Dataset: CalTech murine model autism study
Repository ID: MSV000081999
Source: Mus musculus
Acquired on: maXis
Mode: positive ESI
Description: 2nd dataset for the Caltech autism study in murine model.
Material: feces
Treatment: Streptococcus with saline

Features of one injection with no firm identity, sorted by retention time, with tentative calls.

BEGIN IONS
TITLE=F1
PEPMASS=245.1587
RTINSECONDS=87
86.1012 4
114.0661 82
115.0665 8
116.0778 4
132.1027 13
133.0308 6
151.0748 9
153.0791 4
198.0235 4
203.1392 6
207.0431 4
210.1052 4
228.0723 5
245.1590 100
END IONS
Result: Best ion formula, uncertain: C10H21N4O3+. This scan alone may not settle the call. (p = 0.81).
Peak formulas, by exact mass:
245.1590 = precursor
203.1392 = C9H19N2O3+ (loss of CH2N2)
114.0661 = C4H8N3O+ (loss of C6H13NO2)

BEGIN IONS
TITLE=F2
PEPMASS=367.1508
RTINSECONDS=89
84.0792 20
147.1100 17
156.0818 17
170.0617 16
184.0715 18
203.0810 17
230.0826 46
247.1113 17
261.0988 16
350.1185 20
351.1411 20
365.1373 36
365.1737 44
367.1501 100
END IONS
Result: Unassigned.

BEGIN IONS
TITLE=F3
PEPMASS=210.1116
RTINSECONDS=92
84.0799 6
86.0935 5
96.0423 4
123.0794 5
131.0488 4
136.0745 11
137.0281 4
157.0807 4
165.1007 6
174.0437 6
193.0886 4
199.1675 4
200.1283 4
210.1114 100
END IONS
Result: Ion C11H16NO3+, likely [M+H]+ of C11H15NO3; structure open.

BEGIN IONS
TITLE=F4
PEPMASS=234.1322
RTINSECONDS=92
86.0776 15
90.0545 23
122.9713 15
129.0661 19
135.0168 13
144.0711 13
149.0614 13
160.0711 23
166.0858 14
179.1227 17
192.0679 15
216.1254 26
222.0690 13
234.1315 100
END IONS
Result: Best ion formula, uncertain: C10H20NO5+. This scan alone may not settle the call.

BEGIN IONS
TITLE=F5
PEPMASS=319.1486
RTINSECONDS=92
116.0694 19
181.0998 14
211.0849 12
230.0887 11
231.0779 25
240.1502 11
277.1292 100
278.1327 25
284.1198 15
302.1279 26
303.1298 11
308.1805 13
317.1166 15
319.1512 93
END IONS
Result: Best ion formula, uncertain: C14H19N6O3+. This scan alone may not settle the call. (p = 0.73).
Peak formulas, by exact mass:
319.1512 = precursor
277.1292 = C13H17N4O3+ (loss of CH2N2)
230.0887 = C10H10N6O+•
116.0694 = C5H10NO2+

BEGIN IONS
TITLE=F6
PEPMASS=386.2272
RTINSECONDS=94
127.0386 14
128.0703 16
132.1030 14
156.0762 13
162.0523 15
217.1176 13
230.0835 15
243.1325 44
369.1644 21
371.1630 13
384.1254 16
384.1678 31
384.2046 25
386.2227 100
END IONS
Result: By mass alone: 128.0703 C6H10NO2+, 127.0386 C6H7O3+.

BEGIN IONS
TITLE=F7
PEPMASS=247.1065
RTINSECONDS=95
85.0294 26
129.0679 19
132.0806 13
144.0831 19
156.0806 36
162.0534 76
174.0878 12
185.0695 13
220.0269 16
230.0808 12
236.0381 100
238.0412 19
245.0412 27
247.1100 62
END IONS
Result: By mass alone: 156.0806 C11H10N+, 132.0806 C9H10N+.

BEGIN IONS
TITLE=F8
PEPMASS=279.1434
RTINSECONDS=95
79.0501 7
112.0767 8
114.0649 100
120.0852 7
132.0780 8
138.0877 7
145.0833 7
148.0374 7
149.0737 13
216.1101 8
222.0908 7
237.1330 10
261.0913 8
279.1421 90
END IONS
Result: Best ion formula, uncertain: C13H19N4O3+. This scan alone may not settle the call. (p = 0.52).
Peak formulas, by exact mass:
279.1421 = precursor
237.1330 = C11H17N4O2+ (loss of C2H2O)
114.0649 = C4H8N3O+ (loss of C9H11NO2)
